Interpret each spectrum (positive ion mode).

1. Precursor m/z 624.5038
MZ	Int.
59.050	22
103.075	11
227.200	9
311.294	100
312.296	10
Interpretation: Tentatively CCCCCCCCCCCCCCCCCC(=O)OCCOCCOCCOCCOCCOCCOCCOC or a related isomer (C33H66O9, [M+NH4]+). Class: Fatty Acyls. Estimated probability 0.69. RT = 9.0 min.
Peaks:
- 311.294: C20H39O2+
- 227.200: C14H27O2+
- 103.075: C5H11O2+
- 59.050: C3H7O+
Ranked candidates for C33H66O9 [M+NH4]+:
- CCCCCCCCCCCCCCCCCC(=O)OCCOCCOCCOCCOCCOCCOCCOC: 69%
- none of these: 31%

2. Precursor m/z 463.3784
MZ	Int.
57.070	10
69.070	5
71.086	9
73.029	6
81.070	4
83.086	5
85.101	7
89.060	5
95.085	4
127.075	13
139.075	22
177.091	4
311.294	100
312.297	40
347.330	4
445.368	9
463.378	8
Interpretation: Likely formula C29H50O4 ([M+H]+, ion C29H51O4+). Estimated probability 0.71. RT = 9.0 min.
Peaks:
- 463.378: C29H51O4+ (precursor)
- 445.368: C29H49O3+ loss of H2O
- 347.330: C24H43O+ loss of C5H8O3
- 311.294: C20H39O2+ loss of C9H12O2
- 177.091: C11H13O2+
- 139.075: C8H11O2+
- 127.075: C7H11O2+
- 95.085: C7H11+
- 85.101: C6H13+
- 83.086: C6H11+
- 81.070: C6H9+
- 73.029: C3H5O2+
- 71.086: C5H11+
- 69.070: C5H9+
- 57.070: C4H9+

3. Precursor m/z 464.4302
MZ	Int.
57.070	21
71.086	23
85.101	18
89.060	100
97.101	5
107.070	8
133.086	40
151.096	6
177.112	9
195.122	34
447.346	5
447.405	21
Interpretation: Tentatively 2-[2-[2-(2-octadecoxyethoxy)ethoxy]ethoxy]ethanol, CCCCCCCCCCCCCCCCCCOCCOCCOCCOCCO or a related isomer (C26H54O5, [M+NH4]+). Class: Organooxygen compounds. Estimated probability 0.68. RT = 9.0 min.
Peaks:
- 447.405: C26H55O5+ loss of NH3
- 195.122: C8H19O5+
- 151.096: C6H15O4+
- 107.070: C4H11O3+
- 97.101: C7H13+
- 85.101: C6H13+
- 71.086: C5H11+
- 57.070: C4H9+
Ranked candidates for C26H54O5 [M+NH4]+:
- 2-[2-[2-(2-octadecoxyethoxy)ethoxy]ethoxy]ethanol, CCCCCCCCCCCCCCCCCCOCCOCCOCCOCCO: 68%
- none of these: 32%

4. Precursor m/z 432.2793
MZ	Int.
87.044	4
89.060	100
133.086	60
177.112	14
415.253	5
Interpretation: [M+NH4]+ of C18H38O10, probably Nonaethylene glycol, OCCOCCOCCOCCOCCOCCOCCOCCOCCO. Class: Organooxygen compounds. Estimated probability 0.88. RT = 9.1 min.
Peaks:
- 415.253: C18H39O10+ loss of NH3
- 177.112: C8H17O4+ (piece *CCOCCOCCOCCO)
- 89.060: C4H9O2+ (piece *CCOCCO)
- 87.044: C4H7O2+
Ranked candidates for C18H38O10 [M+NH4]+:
- Nonaethylene glycol, OCCOCCOCCOCCOCCOCCOCCOCCOCCO: 88%
- none of these: 12%

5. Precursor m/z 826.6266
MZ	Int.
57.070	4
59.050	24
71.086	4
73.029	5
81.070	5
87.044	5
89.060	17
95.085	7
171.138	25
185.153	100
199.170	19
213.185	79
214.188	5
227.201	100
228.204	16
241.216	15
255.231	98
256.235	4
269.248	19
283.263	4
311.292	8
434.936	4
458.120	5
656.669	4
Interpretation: Small ions: 95.085 C7H11+, 89.060 C4H9O2+, 87.044 C4H7O2+, 81.070 C6H9+, 59.050 C3H7O+. Possible markers: 89.060 (polyethylene glycol unit). RT = 9.1 min

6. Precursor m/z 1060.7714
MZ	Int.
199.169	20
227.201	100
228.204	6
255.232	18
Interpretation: Likely formula C54H106O18 ([M+NH4]+, ion C54H110NO18+). Estimated probability 0.75. RT = 9.1 min.
Peaks:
- 255.232: C16H31O2+
- 227.201: C14H27O2+
- 199.169: C12H23O2+
Ranked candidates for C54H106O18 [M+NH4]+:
- CCCCCCCCCCCC(=O)OCCOCCOCCOCCOCCOCCOCCOCCOCCOCCOCCOCCOCCOCCOCCOC(=O)CCCCCCCCCCC (in silico): 12%
- CCCCCCCCCCCCCC(=O)OCCOCCOCCOCCOCCOCCOCCOCCOCCOCCOCCOCCOCCOCCOCCOC(=O)CCCCCCCCC (in silico): 5%
- none of these: 83%

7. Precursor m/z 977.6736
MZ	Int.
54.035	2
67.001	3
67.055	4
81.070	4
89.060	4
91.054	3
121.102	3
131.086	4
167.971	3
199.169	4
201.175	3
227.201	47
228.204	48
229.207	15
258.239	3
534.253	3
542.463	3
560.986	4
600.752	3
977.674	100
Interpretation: Best ion formula, uncertain: C50H98NaO16+. RT = 9.2 min

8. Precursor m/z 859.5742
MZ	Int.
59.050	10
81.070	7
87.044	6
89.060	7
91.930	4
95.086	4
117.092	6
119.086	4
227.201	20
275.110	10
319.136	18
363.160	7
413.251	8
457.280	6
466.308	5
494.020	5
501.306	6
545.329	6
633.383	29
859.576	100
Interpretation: Small ions: 119.086 C9H11+, 117.092 C6H13O2+, 95.086 C7H11+, 89.060 C4H9O2+, 87.044 C4H7O2+, 81.070 C6H9+, 59.050 C3H7O+. Possible markers: 89.060 (polyethylene glycol unit). RT = 9.2 min

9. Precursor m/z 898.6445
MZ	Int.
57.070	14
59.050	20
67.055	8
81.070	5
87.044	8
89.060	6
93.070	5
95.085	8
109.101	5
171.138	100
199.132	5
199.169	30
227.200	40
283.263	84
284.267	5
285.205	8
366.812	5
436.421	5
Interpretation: Small ions: 95.085 C7H11+, 93.070 C7H9+, 89.060 C4H9O2+, 87.044 C4H7O2+, 81.070 C6H9+, 67.055 C5H7+, 59.050 C3H7O+, 57.070 C4H9+. RT = 9.2 min

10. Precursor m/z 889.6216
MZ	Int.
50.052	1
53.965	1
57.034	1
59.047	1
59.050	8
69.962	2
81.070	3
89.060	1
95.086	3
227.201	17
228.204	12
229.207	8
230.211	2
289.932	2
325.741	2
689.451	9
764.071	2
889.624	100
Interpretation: Tentatively CCCCCCCCCCCC(=O)OCCOCCOCCOCCOCCOCCOCCOCCOCCOCCOCCOC(=O)CCCCCCCCCCC or a related isomer (C46H90O14, [M+Na]+). Class: Glycerolipids. Estimated probability 0.64. RT = 9.2 min.
Peaks:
- 889.624: C46H90NaO14+ (precursor)
- 227.201: C14H27O2+
- 95.086: C7H11+
- 89.060: C4H9O2+
- 81.070: C6H9+
- 59.050: C3H7O+
- 57.034: C3H5O+
Ranked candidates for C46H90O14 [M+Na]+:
- CCCCCCCCCCCC(=O)OCCOCCOCCOCCOCCOCCOCCOCCOCCOCCOCCOC(=O)CCCCCCCCCCC: 64%
- none of these: 36%

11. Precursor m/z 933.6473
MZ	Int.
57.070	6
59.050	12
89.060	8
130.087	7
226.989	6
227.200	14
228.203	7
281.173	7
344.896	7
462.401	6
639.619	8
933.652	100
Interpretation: Tentatively CCCCCCCCCCCC(=O)OCCOCCOCCOCCOCCOCCOCCOCCOCCOCCOCCOCCOC(=O)CCCCCCCCCCC or a related isomer (C48H94O15, [M+Na]+). A better scan would help confirm this. Estimated probability 0.61. RT = 9.2 min.
Peaks:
- 933.652: C48H94NaO15+ (precursor)
- 281.173: C14H26NaO4+
- 227.200: C14H27O2+
- 89.060: C4H9O2+
- 59.050: C3H7O+
- 57.070: C4H9+
Ranked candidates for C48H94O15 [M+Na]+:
- CCCCCCCCCCCC(=O)OCCOCCOCCOCCOCCOCCOCCOCCOCCOCCOCCOCCOC(=O)CCCCCCCCCCC: 61%
- none of these: 39%

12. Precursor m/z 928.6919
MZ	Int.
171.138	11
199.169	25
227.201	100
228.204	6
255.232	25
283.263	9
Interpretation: Tentatively CCCCCCCCCCCC(=O)OCCOCCOCCOCCOCCOCCOCCOCCOCCOCCOCCOCCOC(=O)CCCCCCCCCCC or a related isomer (C48H94O15, [M+NH4]+). Class: Glycerolipids. Estimated probability 0.54. RT = 9.2 min.
Peaks:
- 283.263: C18H35O2+
- 255.232: C16H31O2+
- 227.201: C14H27O2+
- 199.169: C12H23O2+
- 171.138: C10H19O2+
Ranked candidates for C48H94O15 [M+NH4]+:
- CCCCCCCCCCCC(=O)OCCOCCOCCOCCOCCOCCOCCOCCOCCOCCOCCOCCOC(=O)CCCCCCCCCCC: 54%
- CCCCCCCCCCCCCC(=O)OCCOCCOCCOCCOCCOCCOCCOCCOCCOCCOCCOCCOC(=O)CCCCCCCCC (in silico): 5%
- none of these: 41%

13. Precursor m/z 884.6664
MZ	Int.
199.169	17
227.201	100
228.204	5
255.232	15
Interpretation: Likely formula C46H90O14 ([M+NH4]+, ion C46H94NO14+). Estimated probability 0.95. RT = 9.2 min.
Peaks:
- 255.232: C16H31O2+
- 227.201: C14H27O2+
- 199.169: C12H23O2+
Ranked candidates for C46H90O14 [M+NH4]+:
- CCCCCCCCCCCC(=O)OCCOCCOCCOCCOCCOCCOCCOCCOCCOCCOCCOC(=O)CCCCCCCCCCC: 30%
- CCCCCCCCCCCCCC(=O)OCCOCCOCCOCCOCCOCCOCCOCCOCCOCCOCCOC(=O)CCCCCCCCC (in silico): 8%
- none of these: 62%

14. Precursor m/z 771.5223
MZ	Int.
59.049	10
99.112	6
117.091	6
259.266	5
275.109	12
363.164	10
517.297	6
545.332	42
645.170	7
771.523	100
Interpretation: Best ion formula, uncertain: C40H76NaO12+. Estimated probability 0.66. RT = 9.2 min.
Peaks:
- 771.523: C40H76NaO12+ (precursor)
- 517.297: C24H46NaO10+
- 275.109: C10H20NaO7+
- 117.091: C6H13O2+
- 59.049: C3H7O+

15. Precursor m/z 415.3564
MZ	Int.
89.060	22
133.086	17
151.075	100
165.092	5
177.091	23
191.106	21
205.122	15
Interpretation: Best ion formula, uncertain: C28H47O2+. Class: Prenol lipids. A better scan would help confirm this. Estimated probability 0.73. RT = 9.3 min.
Peaks:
- 205.122: C13H17O2+
- 191.106: C12H15O2+
- 177.091: C11H13O2+
- 165.092: C10H13O2+
- 151.075: C9H11O2+
Ranked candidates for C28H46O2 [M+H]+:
- CC(C)=CCCC(C)CCCC(C)CCCC1(C)CCc2c(C)c(O)cc(C)c2O1: 13%
- CC(=CCCC1(C)CCc2cc(O)c(C)c(C)c2O1)CCCC(C)CCCC(C)C: 12%
- none of these: 75%

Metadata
Sample origin: Homo sapiens
Instrument: Q Exactive
Study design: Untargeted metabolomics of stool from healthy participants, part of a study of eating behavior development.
Sample metadata: method: C18 RP-UHPLC, Q Exactive, positive mode; clinical group: healthy; extract: ethanol-water (9:1); material: stool
Project: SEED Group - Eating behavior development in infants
